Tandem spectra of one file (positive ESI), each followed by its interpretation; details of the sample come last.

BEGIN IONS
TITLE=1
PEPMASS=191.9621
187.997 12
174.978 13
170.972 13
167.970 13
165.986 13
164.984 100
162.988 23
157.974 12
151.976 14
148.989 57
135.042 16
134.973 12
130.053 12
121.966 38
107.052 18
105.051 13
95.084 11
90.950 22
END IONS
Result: Likely inorganic or metal-containing ion. Retention time: 901 s.

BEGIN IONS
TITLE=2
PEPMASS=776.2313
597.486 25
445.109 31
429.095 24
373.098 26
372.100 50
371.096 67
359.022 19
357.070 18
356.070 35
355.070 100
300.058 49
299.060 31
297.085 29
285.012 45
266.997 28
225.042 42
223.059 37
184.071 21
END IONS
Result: Likely siloxane background ion. A better scan would help confirm this. Retention time: 769 s.

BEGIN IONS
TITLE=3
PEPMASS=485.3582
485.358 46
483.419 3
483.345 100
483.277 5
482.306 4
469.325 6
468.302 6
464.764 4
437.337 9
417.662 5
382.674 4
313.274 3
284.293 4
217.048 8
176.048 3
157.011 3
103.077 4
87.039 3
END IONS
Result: Ion formula probably C29H50NaO4+. A better scan would help confirm this. Retention time: 728 s.

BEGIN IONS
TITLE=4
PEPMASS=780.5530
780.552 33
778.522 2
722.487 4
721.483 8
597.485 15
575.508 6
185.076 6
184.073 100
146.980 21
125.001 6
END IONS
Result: Ion formula probably C42H80NNaO8P+. Class: Glycerophospholipids. Retention time: 736 s.

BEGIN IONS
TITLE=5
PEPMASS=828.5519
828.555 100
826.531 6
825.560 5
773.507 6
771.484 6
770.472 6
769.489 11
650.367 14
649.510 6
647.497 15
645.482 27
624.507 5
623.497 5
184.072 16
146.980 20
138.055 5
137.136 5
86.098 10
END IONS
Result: The ion is C46H80NNaO8P+. A better scan would help confirm this. Retention time: 640 s.

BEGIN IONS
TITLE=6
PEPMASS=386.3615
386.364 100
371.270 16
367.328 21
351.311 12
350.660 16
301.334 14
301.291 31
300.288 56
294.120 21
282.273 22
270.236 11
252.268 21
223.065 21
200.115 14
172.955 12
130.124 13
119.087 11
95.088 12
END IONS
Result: Ion formula probably C23H48NO3+. Retention time: 507 s.

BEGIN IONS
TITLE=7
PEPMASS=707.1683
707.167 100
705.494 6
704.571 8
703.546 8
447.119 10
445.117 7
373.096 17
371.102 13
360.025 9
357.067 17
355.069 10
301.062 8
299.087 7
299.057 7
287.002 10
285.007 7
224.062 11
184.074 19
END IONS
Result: Not annotated. Retention time: 729 s.

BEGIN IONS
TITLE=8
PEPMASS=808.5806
808.585 68 C44H84NNaO8P+ (precursor)
806.571 28
805.559 35
804.553 27
750.508 8
749.510 17 C41H75NaO8P+ (loss of C3H9N)
747.488 5
746.481 9
745.473 10
625.513 10
622.487 13
621.484 16
603.534 11
599.499 8
185.075 11
184.073 100
146.982 31 C2H5NaO4P+
86.099 12
END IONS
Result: Ion formula probably C44H84NNaO8P+. Class: Glycerophospholipids. Retention time: 644 s.

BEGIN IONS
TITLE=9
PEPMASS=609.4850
609.494 3
607.454 4
607.393 9
606.449 5
606.352 3
572.470 2
418.377 2
328.225 23
327.228 100 C20H32NaO2+
216.117 4
191.181 2
123.119 2
93.073 2
END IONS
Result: Ion formula probably C38H66NaO4+. Retention time: 635 s.
Possible structures for C38H66O4 [M+Na]+ (probability): CCCCCC=CCC=CCC=CCC=CCCCC(=O)OC(CCCCCCCCC)CCCCCCCC(=O)O (0.07) | CCCCCC=CCC=CCC=CCC=CCCCC(=O)OC(CCCCCCC)CCCCCCCCCC(=O)O (0.05) | 12-hydroxy stearic acid-C20:4, CCCCCC=CCC=CCC=CCC=CCCCC(=O)OC(CCCCCC)CCCCCCCCCCC(=O)O (0.05) | CCCCCC=CCC=CCC=CCC=CCCCC(=O)OC(CCCCCCCCCCC)CCCCCC(=O)O (0.04) | CCCCCC=CCC=CCC=CCC=CCCCC(=O)OC(CCCCCCCC)CCCCCCCCC(=O)O (0.04) | something else (0.75)

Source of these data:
Organism or sample type: Mus musculus
Instrument: maXis
Preparation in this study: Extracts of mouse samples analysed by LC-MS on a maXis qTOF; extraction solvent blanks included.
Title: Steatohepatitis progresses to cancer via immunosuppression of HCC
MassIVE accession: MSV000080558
